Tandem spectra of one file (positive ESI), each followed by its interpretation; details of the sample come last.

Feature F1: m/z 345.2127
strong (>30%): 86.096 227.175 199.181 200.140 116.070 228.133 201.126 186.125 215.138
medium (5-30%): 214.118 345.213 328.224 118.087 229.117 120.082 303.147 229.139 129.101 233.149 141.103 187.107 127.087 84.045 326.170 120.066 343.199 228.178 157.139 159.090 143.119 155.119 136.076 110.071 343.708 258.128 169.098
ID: Ion formula probably C15H29N4O5+. This scan alone may not settle the call. Retention 126 s.
Ranked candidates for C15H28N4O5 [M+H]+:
Asn-Val-Leu, CC(C)CC(NC(=O)C(NC(=O)C(N)CC(N)=O)C(C)C)C(=O)O 12%
Asn-Val-Ile, CCC(C)C(NC(=O)C(NC(=O)C(N)CC(N)=O)C(C)C)C(=O)O 6%
not listed 82%
Peak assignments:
84.045: C4H6NO+
86.096: C5H12N+
110.071: C5H8N3+
116.070: C5H10NO2+
118.087: C5H12NO2+
120.066: C4H10NO3+
120.082: C8H10N+
127.087: C6H11N2O+
129.101: C6H13N2O+
136.076: C8H10NO+
141.103: C7H13N2O+
143.119: C7H15N2O+
155.119: C8H15N2O+
159.090: C10H11N2+
169.098: C8H13N2O2+
186.125: C8H16N3O2+
187.107: C8H15N2O3+
199.181: C11H23N2O+
214.118: C9H16N3O3+
215.138: C10H19N2O3+
227.175: C12H23N2O2+
228.133: C10H18N3O3+
229.117: C10H17N2O4+
233.149: C10H21N2O4+
345.213: C15H29N4O5+ precursor

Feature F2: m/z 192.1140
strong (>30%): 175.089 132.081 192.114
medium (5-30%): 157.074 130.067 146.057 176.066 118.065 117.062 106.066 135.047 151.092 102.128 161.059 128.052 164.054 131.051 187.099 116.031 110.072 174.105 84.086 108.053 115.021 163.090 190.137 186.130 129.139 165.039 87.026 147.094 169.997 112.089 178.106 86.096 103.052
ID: Ion formula probably C10H14N3O+. Retention 127 s.

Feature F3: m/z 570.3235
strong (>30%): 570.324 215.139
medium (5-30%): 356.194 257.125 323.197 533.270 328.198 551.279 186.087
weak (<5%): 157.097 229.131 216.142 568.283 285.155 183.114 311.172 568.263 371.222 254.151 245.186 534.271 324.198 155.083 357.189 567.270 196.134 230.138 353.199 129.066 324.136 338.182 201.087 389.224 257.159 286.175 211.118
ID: C25H44N7O8+; most likely C25H43N7O8 as [M+H]+. No structure assigned. Retention 128 s.
Peak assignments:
129.066: C5H9N2O2+
157.097: C7H13N2O2+
183.114: C9H15N2O2+
186.087: C7H12N3O3+
196.134: C11H18NO2+
215.139: C10H19N2O3+
245.186: C12H25N2O3+
257.159: C11H21N4O3+
323.197: C17H27N2O4+
356.194: C15H26N5O5+
389.224: C18H33N2O7+
570.324: C25H44N7O8+ precursor

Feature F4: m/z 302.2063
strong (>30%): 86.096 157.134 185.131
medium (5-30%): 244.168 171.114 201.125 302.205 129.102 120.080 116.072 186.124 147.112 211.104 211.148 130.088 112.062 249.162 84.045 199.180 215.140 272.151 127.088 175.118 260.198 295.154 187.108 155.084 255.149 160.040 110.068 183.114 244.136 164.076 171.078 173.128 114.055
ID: C14H28N3O4+; most likely C14H27N3O4 as [M+H]+. No structure assigned. This scan alone may not settle the call. Retention 128 s.
Ranked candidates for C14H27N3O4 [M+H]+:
Ala-Leu-Val, CC(C)CC(NC(=O)C(C)N)C(=O)NC(C(=O)O)C(C)C 16%
Ala-Ile-Val, CCC(C)C(NC(=O)C(C)N)C(=O)NC(C(=O)O)C(C)C 8%
Ala-Val-Leu, CC(C)CC(NC(=O)C(NC(=O)C(C)N)C(C)C)C(=O)O 3%
not listed 73%
Peak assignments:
84.045: C4H6NO+
86.096: C5H12N+
114.055: C5H8NO2+
120.080: C8H10N+
127.088: C6H11N2O+
129.102: C6H13N2O+
130.088: C6H12NO2+
147.112: C6H15N2O2+
157.134: C8H17N2O+
160.040: C9H6NO2+
171.078: C7H11N2O3+
171.114: C8H15N2O2+
173.128: C8H17N2O2+
183.114: C9H15N2O2+
186.124: C8H16N3O2+
187.108: C8H15N2O3+
199.180: C11H23N2O+
215.140: C10H19N2O3+ (C4H9NO lost)
249.162: C14H21N2O2+ (2 H2O + NH3 lost)
260.198: C12H26N3O3+ (C2H2O lost)
302.205: C14H28N3O4+ precursor

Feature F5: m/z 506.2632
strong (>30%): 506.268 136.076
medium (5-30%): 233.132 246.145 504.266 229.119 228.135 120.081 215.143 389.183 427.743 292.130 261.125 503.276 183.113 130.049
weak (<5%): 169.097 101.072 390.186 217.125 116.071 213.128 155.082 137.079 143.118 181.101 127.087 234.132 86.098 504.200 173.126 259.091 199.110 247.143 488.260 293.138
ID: Fragments with one fitting formula: 116.071 C5H10NO2+, 101.072 C4H9N2O+. No confident formula. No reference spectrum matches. Retention 128 s.

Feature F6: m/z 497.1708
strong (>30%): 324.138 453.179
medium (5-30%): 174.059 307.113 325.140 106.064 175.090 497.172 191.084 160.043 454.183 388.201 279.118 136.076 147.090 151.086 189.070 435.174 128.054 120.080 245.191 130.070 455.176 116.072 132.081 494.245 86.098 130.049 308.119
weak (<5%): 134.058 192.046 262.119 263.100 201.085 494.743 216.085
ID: C21H29N4O8S+; most likely C21H28N4O8S as [M+H]+. No structure assigned. Likely class: Carboxylic acids and derivatives. Retention 129 s.
Ranked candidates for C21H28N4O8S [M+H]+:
CC1(C)SC(C(NC(=O)C(NC(=O)CCC(N)C(=O)O)c2ccccc2)C(=O)O)NC1C(=O)O (in silico) 15%
not listed 85%
Peak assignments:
86.098: C5H12N+
106.064: C7H8N+
116.072: C5H10NO2+
120.080: C8H10N+
128.054: C6H10NS+
130.049: C5H8NO3+
130.070: C6H12NS+
132.081: C9H10N+
136.076: C8H10NO+
147.090: C9H11N2+
151.086: C8H11N2O+
160.043: C6H10NO2S+
174.059: C7H12NO2S+
175.090: C7H15N2OS+
201.085: C8H13N2O4+
435.174: C21H27N2O8+ (H2N2S lost)
453.179: C20H29N4O6S+ (CO2 lost)
497.172: C21H29N4O8S+ precursor

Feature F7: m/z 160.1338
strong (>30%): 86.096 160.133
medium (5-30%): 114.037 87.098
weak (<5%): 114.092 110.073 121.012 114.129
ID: Ion formula C8H18NO2+; adduct and structure open. This scan alone may not settle the call. Retention 130 s.
Peak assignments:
86.096: C5H12N+ (C3H6O2 lost)
160.133: C8H18NO2+ precursor

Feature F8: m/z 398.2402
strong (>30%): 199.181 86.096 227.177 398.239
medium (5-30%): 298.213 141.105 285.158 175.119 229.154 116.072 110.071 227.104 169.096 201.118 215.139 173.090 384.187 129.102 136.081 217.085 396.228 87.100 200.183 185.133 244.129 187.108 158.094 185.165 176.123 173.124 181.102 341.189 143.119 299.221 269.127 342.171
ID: Fragments with one fitting formula: 116.072 C5H10NO2+, 86.096 C5H12N+. No confident formula. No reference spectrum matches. Retention 131 s.

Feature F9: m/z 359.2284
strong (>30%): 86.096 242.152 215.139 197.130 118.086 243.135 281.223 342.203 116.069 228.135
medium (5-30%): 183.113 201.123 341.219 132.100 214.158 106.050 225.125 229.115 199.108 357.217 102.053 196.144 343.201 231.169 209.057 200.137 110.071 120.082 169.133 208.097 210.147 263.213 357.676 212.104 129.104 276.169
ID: Mass differences fit NH3 to 342.203, H2O to 341.219. Ranked ion formulas (unconfirmed): C16H31N4O5+ (93% of fragment height). Top candidate: [M+H]+ of C16H30N4O5. Assuming C16H31N4O5+: main product ions: 343.201 C15H27N4O5+, 342.203 C16H28N3O5+, 341.219 C16H29N4O4+, 276.169 C15H22N3O2+, 243.135 C11H19N2O4+, 231.169 C11H23N2O3+, 228.135 C10H18N3O3+, 215.139 C10H19N2O3+, 214.158 C15H20N+, 212.104 C9H14N3O3+, 210.147 C12H20NO2+, 201.123 C9H17N2O3+, 199.108 C9H15N2O3+, 197.130 C10H17N2O2+, 196.144 C10H18N3O+, 183.113 C9H15N2O2+, 169.133 C9H17N2O+, 129.104 C6H13N2O+, 120.082 C8H10N+, 118.086 C5H12NO2+, 116.069 C5H10NO2+, 110.071 C5H8N3+, 106.050 C3H8NO3+, 86.096 C5H12N+. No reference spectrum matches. Retention 131 s.

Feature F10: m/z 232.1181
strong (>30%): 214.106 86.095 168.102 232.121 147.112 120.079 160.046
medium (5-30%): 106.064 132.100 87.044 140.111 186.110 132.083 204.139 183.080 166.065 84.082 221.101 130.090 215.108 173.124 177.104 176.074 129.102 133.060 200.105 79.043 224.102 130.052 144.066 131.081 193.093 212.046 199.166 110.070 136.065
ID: Mass differences fit H2O to 214.106, CH2O2 + H2O to 168.102. Ranked ion formulas (unconfirmed): C10H18NO5+ (50% of fragment height). Top candidate: [M+H]+ of C10H17NO5. Assuming C10H18NO5+: fragment formulas: 214.106 C10H16NO4+, 186.110 C9H16NO3+, 168.102 C9H14NO2+, 144.066 C6H10NO3+, 106.064 C7H8N+, 87.044 C4H7O2+, 86.095 C5H12N+, 84.082 C5H10N+. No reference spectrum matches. Retention 132 s.

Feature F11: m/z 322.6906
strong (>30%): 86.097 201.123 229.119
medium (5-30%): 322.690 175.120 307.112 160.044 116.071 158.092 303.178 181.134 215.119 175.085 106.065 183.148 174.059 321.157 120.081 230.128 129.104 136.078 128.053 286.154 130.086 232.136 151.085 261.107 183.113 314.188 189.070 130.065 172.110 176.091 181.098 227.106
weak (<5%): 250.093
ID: Fragments with one fitting formula: 120.081 C8H10N+, 116.071 C5H10NO2+, 86.097 C5H12N+. No confident formula. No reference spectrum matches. Retention 132 s.

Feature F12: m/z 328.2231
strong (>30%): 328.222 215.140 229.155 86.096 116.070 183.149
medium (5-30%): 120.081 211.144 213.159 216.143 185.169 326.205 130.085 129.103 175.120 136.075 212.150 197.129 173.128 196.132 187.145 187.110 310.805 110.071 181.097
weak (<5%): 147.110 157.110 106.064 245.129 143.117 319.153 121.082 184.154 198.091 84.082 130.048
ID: [M+H]+ of C16H29N3O4; a weak lead is Ile-Pro-Val, CCC(C)C(N)C(=O)N1CCCC1C(=O)NC(C(=O)O)C(C)C or something close to it. Retention 132 s.
Ranked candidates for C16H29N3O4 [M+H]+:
CCC(C)C(NC(=O)C1CCCN1C(=O)C(N)C(C)C)C(=O)O 24%
Diprotin B, CC(C)CC(NC(=O)C1CCCN1C(=O)C(N)C(C)C)C(=O)O 17%
Ile-Pro-Val, CCC(C)C(N)C(=O)N1CCCC1C(=O)NC(C(=O)O)C(C)C 7%
not listed 52%
Peak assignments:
84.082: C5H10N+
86.096: C5H12N+
106.064: C7H8N+
110.071: C5H8N3+
116.070: C5H10NO2+
120.081: C8H10N+
129.103: C6H13N2O+
130.048: C5H8NO3+
130.085: C6H12NO2+
136.075: C8H10NO+
143.117: C7H15N2O+
173.128: C8H17N2O2+
181.097: C9H13N2O2+
183.149: C10H19N2O+
187.110: C13H15O+
187.145: C9H19N2O2+
196.132: C11H18NO2+
197.129: C10H17N2O2+
211.144: C11H19N2O2+
213.159: C11H21N2O2+
215.140: C10H19N2O3+
229.155: C11H21N2O3+ (C5H9NO lost)
328.222: C16H30N3O4+ precursor

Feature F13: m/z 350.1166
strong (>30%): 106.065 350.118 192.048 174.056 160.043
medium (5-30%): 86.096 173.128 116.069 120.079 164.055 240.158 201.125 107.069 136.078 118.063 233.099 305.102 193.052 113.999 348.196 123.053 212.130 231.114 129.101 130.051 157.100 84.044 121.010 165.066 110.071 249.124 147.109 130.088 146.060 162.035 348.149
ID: [M+H]+ of C16H19N3O4S; probably Ampicillin, CC1(C)SC2C(NC(=O)C(N)c3ccccc3)C(=O)N2C1C(=O)O or a near isomer. Retention 133 s.
Ranked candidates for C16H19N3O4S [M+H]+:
Ampicillin, CC1(C)SC2C(NC(=O)C(N)c3ccccc3)C(=O)N2C1C(=O)O 25%
not listed 75%
Peak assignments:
84.044: C4H6NO+
86.096: C5H12N+
106.065: C7H8N+
110.071: C5H8N3+
113.999: C4H4NOS+
116.069: C5H10NO2+
120.079: C8H10N+
121.010: C7H5S+
129.101: C6H13N2O+
130.051: C5H8NO3+
136.078: C5H14NOS+
146.060: C9H8NO+
157.100: C12H13+
160.043: C6H10NO2S+
162.035: C9H8NS+
165.066: C8H9N2O2+
174.056: C10H8NO2+
192.048: C10H10NOS+
233.099: C14H17OS+
249.124: C13H17N2O3+
350.118: C16H20N3O4S+ precursor

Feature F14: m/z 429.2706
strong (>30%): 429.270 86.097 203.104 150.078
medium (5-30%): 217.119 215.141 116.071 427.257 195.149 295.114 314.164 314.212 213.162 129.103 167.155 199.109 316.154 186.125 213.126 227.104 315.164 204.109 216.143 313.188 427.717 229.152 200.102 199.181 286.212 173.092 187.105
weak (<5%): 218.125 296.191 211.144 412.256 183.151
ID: Ion formula C20H37N4O6+; adduct and structure open. This scan alone may not settle the call. Retention 134 s.
Peak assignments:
86.097: C5H12N+
116.071: C5H10NO2+
129.103: C6H13N2O+
167.155: C10H19N2+
173.092: C7H13N2O3+
183.151: C10H19N2O+
195.149: C11H19N2O+
199.109: C9H15N2O3+
199.181: C11H23N2O+
200.102: C8H14N3O3+
203.104: C8H15N2O4+
211.144: C11H19N2O2+
213.162: C16H21+
217.119: C9H17N2O4+
227.104: C10H15N2O4+
229.152: C11H21N2O3+
286.212: C14H28N3O3+
315.164: C13H23N4O5+
429.270: C20H37N4O6+ precursor

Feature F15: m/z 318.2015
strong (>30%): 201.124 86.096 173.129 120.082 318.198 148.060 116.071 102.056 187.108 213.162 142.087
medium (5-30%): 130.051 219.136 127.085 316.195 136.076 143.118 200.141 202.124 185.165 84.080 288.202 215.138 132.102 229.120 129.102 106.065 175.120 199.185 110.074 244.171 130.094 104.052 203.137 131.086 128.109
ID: Fragments with one fitting formula: 142.087 C7H12NO2+, 131.086 C10H11+, 116.071 C5H10NO2+, 106.065 C7H8N+, 102.056 C4H8NO2+, 86.096 C5H12N+, 84.080 C5H10N+. Ranked ion formulas (unconfirmed): C14H28N3O5+ (91% of fragment height). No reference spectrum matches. Retention 137 s.

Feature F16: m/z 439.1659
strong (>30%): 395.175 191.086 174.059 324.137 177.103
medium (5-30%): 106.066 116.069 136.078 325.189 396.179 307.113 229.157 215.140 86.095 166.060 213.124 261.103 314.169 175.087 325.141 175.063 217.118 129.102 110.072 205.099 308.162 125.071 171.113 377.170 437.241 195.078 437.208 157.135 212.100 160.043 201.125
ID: C19H27N4O6S+; most likely C19H26N4O6S as [M+H]+. No structure assigned. Retention 138 s.
Peak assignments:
86.095: C5H12N+
106.066: C7H8N+
110.072: C5H8N3+
125.071: C6H9N2O+
129.102: C6H13N2O+
136.078: C5H14NOS+
157.135: C8H17N2O+
160.043: C6H10NO2S+
166.060: C7H8N3O2+
171.113: C8H15N2O2+
174.059: C7H12NO2S+
175.087: C10H11N2O+
177.103: C10H13N2O+
213.124: C10H17N2O3+
215.140: C10H19N2O3+
217.118: C9H17N2O4+
229.157: C16H21O+
308.162: C15H22N3O4+
325.189: C15H25N4O4+
377.170: C19H25N2O6+ (H2N2S lost)
395.175: C18H27N4O4S+ (CO2 lost)

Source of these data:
Organism or sample type: Mus musculus
MS platform: maXis
Preparation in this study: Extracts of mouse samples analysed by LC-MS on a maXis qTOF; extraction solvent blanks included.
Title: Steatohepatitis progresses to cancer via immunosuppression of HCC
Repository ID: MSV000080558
